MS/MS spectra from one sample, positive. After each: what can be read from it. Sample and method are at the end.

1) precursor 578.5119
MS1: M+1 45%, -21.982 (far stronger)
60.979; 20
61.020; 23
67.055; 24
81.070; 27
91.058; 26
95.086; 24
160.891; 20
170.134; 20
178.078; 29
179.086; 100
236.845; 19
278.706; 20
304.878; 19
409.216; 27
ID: The ion is C34H69NNaO4+. This ion alone may not settle the call. Much of the strong signal is not assigned to this ion. RT = 15.1 min Collision energy 55.

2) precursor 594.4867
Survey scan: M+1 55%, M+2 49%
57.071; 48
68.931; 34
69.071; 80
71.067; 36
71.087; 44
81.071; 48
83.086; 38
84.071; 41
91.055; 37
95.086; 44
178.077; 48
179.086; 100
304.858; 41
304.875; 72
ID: The ion is C34H69KNO4+. This ion alone may not settle the call. RT = 15.1 min Collision energy 55.

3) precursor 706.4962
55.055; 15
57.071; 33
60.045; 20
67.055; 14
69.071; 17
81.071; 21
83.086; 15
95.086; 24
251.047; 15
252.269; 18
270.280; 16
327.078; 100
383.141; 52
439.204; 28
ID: Small ions: 95.086 C7H11+, 83.086 C6H11+, 81.071 C6H9+, 69.071 C5H9+, 67.055 C5H7+. The spectrum may be mixed. RT = 15.0 min Collision energy 55.

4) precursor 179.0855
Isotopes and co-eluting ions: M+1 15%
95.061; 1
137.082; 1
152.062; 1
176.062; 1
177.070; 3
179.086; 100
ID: The ion is C14H11+. May be an in-source fragment. RT = 14.9 min Collision energy 55.

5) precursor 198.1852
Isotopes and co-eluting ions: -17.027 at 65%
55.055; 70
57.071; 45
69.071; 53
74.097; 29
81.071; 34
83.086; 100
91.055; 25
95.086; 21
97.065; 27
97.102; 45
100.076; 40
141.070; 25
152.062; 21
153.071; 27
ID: [M+H]+ of C12H23NO, probably Azacyclotridecan-2-one, O=C1CCCCCCCCCCCN1. Estimated probability 0.73. RT = 15.0 min Collision energy 55.
Ranked candidates for C12H23NO [M+H]+: Azacyclotridecan-2-one, O=C1CCCCCCCCCCCN1 (0.73); none of these (0.27)
Assigned peaks: 100.076 C5H10NO+ loss of C7H14; 97.102 C7H13+ loss of C5H11NO; 97.065 C6H9O+ loss of C6H15N; 95.086 C7H11+ loss of C5H13NO; 91.055 C7H7+ loss of C5H17NO; 83.086 C6H11+ loss of C6H13NO; 81.071 C6H9+ loss of C6H15NO; 74.097 C4H12N+ loss of C8H12O; 69.071 C5H9+ loss of C7H15NO; 57.071 C4H9+ loss of C8H15NO; 55.055 C4H7+ loss of C8H17NO

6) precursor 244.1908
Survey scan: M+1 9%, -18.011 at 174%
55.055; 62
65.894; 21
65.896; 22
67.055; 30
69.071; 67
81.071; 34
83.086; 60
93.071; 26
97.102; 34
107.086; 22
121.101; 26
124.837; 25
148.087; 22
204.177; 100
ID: The ion is C13H26NO3+. Estimated probability 0.94. RT = 15.1 min Collision energy 55.
Assigned peaks: 121.101 C9H13+ loss of C4H13NO3; 107.086 C8H11+ loss of C5H15NO3; 97.102 C7H13+ loss of C6H13NO3; 93.071 C7H9+ loss of C6H17NO3; 83.086 C6H11+ loss of C7H15NO3; 81.071 C6H9+ loss of C7H17NO3; 69.071 C5H9+ loss of C8H17NO3; 67.055 C5H7+ loss of C8H19NO3; 55.055 C4H7+ loss of C9H19NO3

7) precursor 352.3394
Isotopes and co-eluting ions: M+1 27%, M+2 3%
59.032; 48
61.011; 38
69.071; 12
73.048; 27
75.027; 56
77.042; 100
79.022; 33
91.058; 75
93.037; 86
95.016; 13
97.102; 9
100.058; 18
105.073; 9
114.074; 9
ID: Small ions: 97.102 C7H13+, 69.071 C5H9+. RT = 15.0 min Collision energy 55.

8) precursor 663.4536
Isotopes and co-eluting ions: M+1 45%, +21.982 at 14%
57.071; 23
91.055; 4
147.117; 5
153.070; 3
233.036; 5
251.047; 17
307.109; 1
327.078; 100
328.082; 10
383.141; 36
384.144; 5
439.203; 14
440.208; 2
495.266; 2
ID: Ion C42H64O4P+, likely [M+H]+ of C42H63O4P; structure open. RT = 15.0 min Collision energy 55.

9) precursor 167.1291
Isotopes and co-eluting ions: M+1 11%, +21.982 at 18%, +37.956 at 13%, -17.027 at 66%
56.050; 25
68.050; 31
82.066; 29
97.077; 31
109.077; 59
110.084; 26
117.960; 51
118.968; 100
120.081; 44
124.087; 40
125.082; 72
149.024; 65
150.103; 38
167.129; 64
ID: Tentative composition C8H15N4+. Estimated probability 0.81. RT = 15.1 min Collision energy 55.
Assigned peaks: 167.129 C8H15N4+ precursor; 150.103 C8H12N3+ loss of NH3; 125.082 C5H9N4+ loss of C3H6; 124.087 C6H10N3+ loss of C2H5N; 109.077 C6H9N2+ loss of C2H6N2; 97.077 C5H9N2+ loss of C3H6N2; 82.066 C5H8N+ loss of C3H7N3; 68.050 C4H6N+ loss of C4H9N3; 56.050 C3H6N+ loss of C5H9N3

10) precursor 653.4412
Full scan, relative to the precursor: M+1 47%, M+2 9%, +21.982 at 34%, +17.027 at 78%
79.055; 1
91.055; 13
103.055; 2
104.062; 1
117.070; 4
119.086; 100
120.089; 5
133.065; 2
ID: Candidate ion formulas, none certain: C40H61O7+ 0.83. The first would be C40H60O7 as [M+H]+. Assuming C40H61O7+: peaks explained: 119.086 C9H11+, 117.070 C9H9+, 91.055 C7H7+. RT = 15.1 min Collision energy 55.

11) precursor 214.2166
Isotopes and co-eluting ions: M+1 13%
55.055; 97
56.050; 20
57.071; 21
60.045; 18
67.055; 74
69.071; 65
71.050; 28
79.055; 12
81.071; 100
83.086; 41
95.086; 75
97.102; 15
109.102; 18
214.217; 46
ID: Ion C13H28NO+, likely [M+H]+ of C13H27NO; structure open. Estimated probability 0.79. RT = 15.1 min Collision energy 55.
Ranked candidates for C13H27NO [M+H]+: 2-aminotridecanal, CCCCCCCCCCCC(N)C=O (0.25); 1-aminotridecan-2-one, CCCCCCCCCCCC(=O)CN (0.05); none of these (0.70)
Assigned peaks: 214.217 C13H28NO+ precursor; 109.102 C8H13+ loss of C5H15NO; 97.102 C7H13+ loss of C6H15NO; 95.086 C7H11+ loss of C6H17NO; 83.086 C6H11+ loss of C7H17NO; 81.071 C6H9+ loss of C7H19NO; 79.055 C6H7+ loss of C7H21NO; 71.050 C4H7O+ loss of C9H21N; 69.071 C5H9+ loss of C8H19NO; 67.055 C5H7+ loss of C8H21NO; 60.045 C2H6NO+ loss of C11H22; 57.071 C4H9+ loss of C9H19NO; 56.050 C3H6N+ loss of C10H22O; 55.055 C4H7+ loss of C9H21NO

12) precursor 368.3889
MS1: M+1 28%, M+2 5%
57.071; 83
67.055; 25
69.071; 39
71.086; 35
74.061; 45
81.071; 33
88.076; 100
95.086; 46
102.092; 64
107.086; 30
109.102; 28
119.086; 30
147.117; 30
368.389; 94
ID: Tentatively tetracosanamide, CCCCCCCCCCCCCCCCCCCCCCCC(N)=O or a related isomer (C24H49NO, [M+H]+). Class: Fatty Acyls. Estimated probability 0.52. RT = 15.0 min Collision energy 55.
Ranked candidates for C24H49NO [M+H]+: tetracosanamide, CCCCCCCCCCCCCCCCCCCCCCCC(N)=O (0.38); none of these (0.62)
Assigned peaks: 368.389 C24H50NO+ precursor; 109.102 C8H13+; 107.086 C8H11+; 102.092 C5H12NO+; 95.086 C7H11+; 88.076 C4H10NO+; 81.071 C6H9+; 74.061 C3H8NO+; 71.086 C5H11+; 69.071 C5H9+; 67.055 C5H7+; 57.071 C4H9+

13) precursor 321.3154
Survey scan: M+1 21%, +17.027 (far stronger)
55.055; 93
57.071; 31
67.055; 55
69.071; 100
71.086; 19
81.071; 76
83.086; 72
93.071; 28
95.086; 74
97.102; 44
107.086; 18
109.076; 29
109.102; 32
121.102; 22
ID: Ion C22H41O+, likely [M+H-H2O]+ of C22H42O2; structure open. Class: Fatty Acyls. Estimated probability 0.83. RT = 15.0 min Collision energy 55.
Assigned peaks: 121.102 C9H13+; 109.102 C8H13+; 107.086 C8H11+; 97.102 C7H13+; 95.086 C7H11+; 93.071 C7H9+; 83.086 C6H11+; 81.071 C6H9+; 71.086 C5H11+; 69.071 C5H9+; 67.055 C5H7+; 57.071 C4H9+; 55.055 C4H7+

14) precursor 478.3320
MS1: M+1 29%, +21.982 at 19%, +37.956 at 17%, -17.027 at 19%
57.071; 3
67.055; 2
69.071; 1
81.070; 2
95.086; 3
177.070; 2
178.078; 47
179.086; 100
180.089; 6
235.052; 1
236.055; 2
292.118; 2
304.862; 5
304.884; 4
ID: Tentative composition C31H44NO3+. Estimated probability 0.71. RT = 15.0 min Collision energy 55.
Assigned peaks: 179.086 C14H11+; 178.078 C14H10+•

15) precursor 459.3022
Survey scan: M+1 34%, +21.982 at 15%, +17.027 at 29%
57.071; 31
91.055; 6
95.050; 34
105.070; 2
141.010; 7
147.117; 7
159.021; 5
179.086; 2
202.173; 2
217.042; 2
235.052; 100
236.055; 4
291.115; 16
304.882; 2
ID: Tentative composition C28H44O3P+. Estimated probability 0.58. RT = 15.0 min Collision energy 55.
Ranked candidates for C28H43O3P [M+H]+: bis(2,4-ditert-butylphenyl) hydrogen phosphite, CC(C)(C)c1ccc(OP(O)Oc2ccc(C(C)(C)C)cc2C(C)(C)C)c(C(C)(C)C)c1 (0.16); bis(4-tert-butylphenyl) 2-ethylhexyl phosphite, CCCCC(CC)COP(Oc1ccc(C(C)(C)C)cc1)Oc1ccc(C(C)(C)C)cc1 (0.04); bis(3,5-ditert-butylphenyl) hydrogen phosphite, CC(C)(C)c1cc(OP(O)Oc2cc(C(C)(C)C)cc(C(C)(C)C)c2)cc(C(C)(C)C)c1 (0.03); none of these (0.77)
Assigned peaks: 235.052 C12H12O3P+; 159.021 C6H8O3P+; 147.117 C11H15+; 91.055 C7H7+; 57.071 C4H9+

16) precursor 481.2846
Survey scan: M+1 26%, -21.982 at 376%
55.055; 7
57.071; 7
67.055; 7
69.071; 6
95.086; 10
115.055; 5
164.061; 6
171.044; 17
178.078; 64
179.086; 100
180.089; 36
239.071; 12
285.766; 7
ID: Small ions: 115.055 C9H7+, 95.086 C7H11+, 69.071 C5H9+, 67.055 C5H7+. RT = 15.0 min Collision energy 55.

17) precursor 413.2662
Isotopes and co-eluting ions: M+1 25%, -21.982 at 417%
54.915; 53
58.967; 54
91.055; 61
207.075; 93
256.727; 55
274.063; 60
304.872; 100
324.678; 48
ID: Tentative composition C24H38NaO4+. A better scan would help confirm this. Much of the strong signal is not assigned to this ion. RT = 15.1 min Collision energy 55.

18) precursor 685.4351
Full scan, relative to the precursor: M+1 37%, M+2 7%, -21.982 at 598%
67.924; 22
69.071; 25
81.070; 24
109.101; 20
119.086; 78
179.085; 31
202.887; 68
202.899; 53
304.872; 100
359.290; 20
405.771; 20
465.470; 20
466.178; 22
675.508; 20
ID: Tentative composition C42H63NaO4P+. This ion alone may not settle the call. Much of the strong signal is not assigned to this ion. RT = 15.1 min Collision energy 55.

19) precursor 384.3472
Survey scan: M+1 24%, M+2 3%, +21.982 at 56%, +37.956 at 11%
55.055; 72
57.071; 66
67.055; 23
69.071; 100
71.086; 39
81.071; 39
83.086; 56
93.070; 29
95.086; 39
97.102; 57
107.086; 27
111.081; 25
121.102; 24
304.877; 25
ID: Ion C23H46NO3+, likely [M+H]+ of C23H45NO3; structure open. Estimated probability 0.71. RT = 15.1 min Collision energy 55.
Assigned peaks: 121.102 C9H13+; 111.081 C7H11O+; 107.086 C8H11+; 97.102 C7H13+; 95.086 C7H11+; 93.070 C7H9+; 83.086 C6H11+; 81.071 C6H9+; 71.086 C5H11+; 69.071 C5H9+; 67.055 C5H7+; 57.071 C4H9+; 55.055 C4H7+

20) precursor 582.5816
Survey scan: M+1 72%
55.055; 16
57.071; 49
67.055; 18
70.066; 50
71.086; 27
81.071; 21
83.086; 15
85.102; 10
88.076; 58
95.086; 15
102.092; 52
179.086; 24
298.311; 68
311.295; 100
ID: The ion is C37H76NO3+. A better scan would help confirm this. Estimated probability 0.96. RT = 15.0 min Collision energy 55.
Assigned peaks: 95.086 C7H11+; 85.102 C6H13+; 83.086 C6H11+; 81.071 C6H9+; 71.086 C5H11+; 67.055 C5H7+; 57.071 C4H9+; 55.055 C4H7+

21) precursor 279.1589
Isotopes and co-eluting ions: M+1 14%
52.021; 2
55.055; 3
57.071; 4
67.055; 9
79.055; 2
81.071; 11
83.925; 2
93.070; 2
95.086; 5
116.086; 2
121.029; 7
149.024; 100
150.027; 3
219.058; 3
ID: Ion C16H23O4+, likely [M+H]+ of C16H22O4; structure open. Class: Benzene and substituted derivatives. Estimated probability 0.98. RT = 15.0 min Collision energy 55.
Ranked candidates for C16H22O4 [M+H]+: Dibutyl phthalate, CCCCOC(=O)c1ccccc1C(=O)OCCCC (0.30); Diisobutyl phthalate, CC(C)COC(=O)c1ccccc1C(=O)OCC(C)C (0.08); none of these (0.62)
Assigned peaks: 149.024 C8H5O3+ loss of C8H18O; 121.029 C7H5O2+ loss of C9H18O2; 95.086 C7H11+ loss of C9H12O4; 81.071 C6H9+ loss of C10H14O4; 67.055 C5H7+

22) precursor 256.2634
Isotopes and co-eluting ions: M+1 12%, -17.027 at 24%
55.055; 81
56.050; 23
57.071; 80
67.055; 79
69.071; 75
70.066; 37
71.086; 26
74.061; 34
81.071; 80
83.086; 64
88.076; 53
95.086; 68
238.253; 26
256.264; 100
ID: Ion C16H34NO+, likely [M+H]+ of C16H33NO; structure open. Estimated probability 0.72. RT = 15.1 min Collision energy 55.
Ranked candidates for C16H33NO [M+H]+: 1-aminohexadecan-2-one, CCCCCCCCCCCCCCC(=O)CN (0.16); none of these (0.84)
Assigned peaks: 256.264 C16H34NO+ precursor; 95.086 C7H11+ loss of C9H23NO; 88.076 C4H10NO+ loss of C12H24; 83.086 C6H11+ loss of C10H23NO; 81.071 C6H9+ loss of C10H25NO; 74.061 C3H8NO+ loss of C13H26; 71.086 C5H11+ loss of C11H23NO; 70.066 C4H8N+ loss of C12H26O; 69.071 C5H9+ loss of C11H25NO; 67.055 C5H7+ loss of C11H27NO; 57.071 C4H9+ loss of C12H25NO; 56.050 C3H6N+; 55.055 C4H7+

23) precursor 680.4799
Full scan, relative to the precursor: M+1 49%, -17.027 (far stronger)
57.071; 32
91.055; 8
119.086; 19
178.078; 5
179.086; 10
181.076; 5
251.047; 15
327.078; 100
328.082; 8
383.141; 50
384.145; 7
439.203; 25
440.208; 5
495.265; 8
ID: Ion C42H67NO4P+, likely [M+NH4]+ of C42H63O4P; structure open. RT = 15.0 min Collision energy 55.

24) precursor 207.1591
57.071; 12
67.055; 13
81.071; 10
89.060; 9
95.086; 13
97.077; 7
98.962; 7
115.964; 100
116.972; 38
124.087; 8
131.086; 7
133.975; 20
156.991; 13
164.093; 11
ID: Tentative composition C10H23O4+. The call may need more than this one scan. Much of the strong signal is not assigned to this ion. The spectrum may be mixed. RT = 15.0 min Collision energy 55.

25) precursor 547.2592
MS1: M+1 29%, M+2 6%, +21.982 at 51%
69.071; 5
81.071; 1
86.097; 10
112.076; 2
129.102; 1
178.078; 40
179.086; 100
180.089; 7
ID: Tentative composition C35H35N2O4+. Estimated probability 0.87. RT = 15.1 min Collision energy 55.
Assigned peaks: 179.086 C14H11+; 178.078 C14H10+•; 86.097 C5H12N+; 69.071 C5H9+

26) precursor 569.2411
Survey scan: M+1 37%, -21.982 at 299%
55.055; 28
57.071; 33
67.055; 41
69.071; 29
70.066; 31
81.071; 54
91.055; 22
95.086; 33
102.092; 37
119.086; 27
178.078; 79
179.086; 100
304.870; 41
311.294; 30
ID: Ion C35H34N2NaO4+, likely [M+Na]+ of C35H34N2O4; structure open. This ion alone may not settle the call. Estimated probability 0.81. RT = 15.0 min Collision energy 55.
Assigned peaks: 179.086 C14H11+; 178.078 C14H10+•; 119.086 C9H11+; 102.092 C5H12NO+; 95.086 C7H11+; 91.055 C7H7+; 81.071 C6H9+; 70.066 C4H8N+; 69.071 C5H9+; 67.055 C5H7+; 57.071 C4H9+; 55.055 C4H7+

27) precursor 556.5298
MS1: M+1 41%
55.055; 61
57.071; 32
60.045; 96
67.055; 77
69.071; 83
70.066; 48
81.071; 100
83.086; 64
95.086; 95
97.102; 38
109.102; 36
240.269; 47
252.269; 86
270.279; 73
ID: Ion C34H70NO4+, likely [M+H]+ of C34H69NO4; structure open. Estimated probability 0.97. RT = 15.0 min Collision energy 55.
Assigned peaks: 109.102 C8H13+; 97.102 C7H13+; 95.086 C7H11+; 83.086 C6H11+; 81.071 C6H9+; 70.066 C4H8N+; 69.071 C5H9+; 67.055 C5H7+; 60.045 C2H6NO+; 57.071 C4H9+; 55.055 C4H7+

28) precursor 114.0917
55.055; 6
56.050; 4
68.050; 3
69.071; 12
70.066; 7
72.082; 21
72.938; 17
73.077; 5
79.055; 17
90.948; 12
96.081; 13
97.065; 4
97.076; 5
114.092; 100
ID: Tentatively Caprolactam, OC1=NCCCCC1 (C6H11NO, [M+H]+). Estimated probability 0.62. The spectrum may be mixed. RT = 15.0 min Collision energy 55.
Ranked candidates for C6H11NO [M+H]+: Caprolactam, OC1=NCCCCC1 (0.62); none of these (0.38)
Assigned peaks: 114.092 C6H12NO+ precursor; 97.065 C6H9O+ loss of NH3; 96.081 C6H10N+ loss of H2O; 79.055 C6H7+ loss of H2O + NH3; 72.082 C4H10N+ loss of C2H2O; 70.066 C4H8N+ loss of C2H4O; 69.071 C5H9+ loss of CH3NO; 68.050 C4H6N+ loss of C2H6O; 56.050 C3H6N+ loss of C3H6O; 55.055 C4H7+ loss of C2H5NO

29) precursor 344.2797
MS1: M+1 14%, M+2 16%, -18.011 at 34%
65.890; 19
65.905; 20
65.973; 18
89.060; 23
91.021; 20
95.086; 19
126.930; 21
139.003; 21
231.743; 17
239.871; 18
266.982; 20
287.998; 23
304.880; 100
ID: Tentative composition C19H38NO4+. A better scan would help confirm this. Much of the strong signal is not assigned to this ion. RT = 15.1 min Collision energy 55.

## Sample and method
Sample origin: Bacteroides fragilis
Instrument: Thermo Q-Exactive HF
Sample: strain: ATCC 25285; material: microbial cells; time: 24 h; method: Fmoc-derivatization-LC-HRMS; treatment: 13C-labelled inulin tracer
Dataset: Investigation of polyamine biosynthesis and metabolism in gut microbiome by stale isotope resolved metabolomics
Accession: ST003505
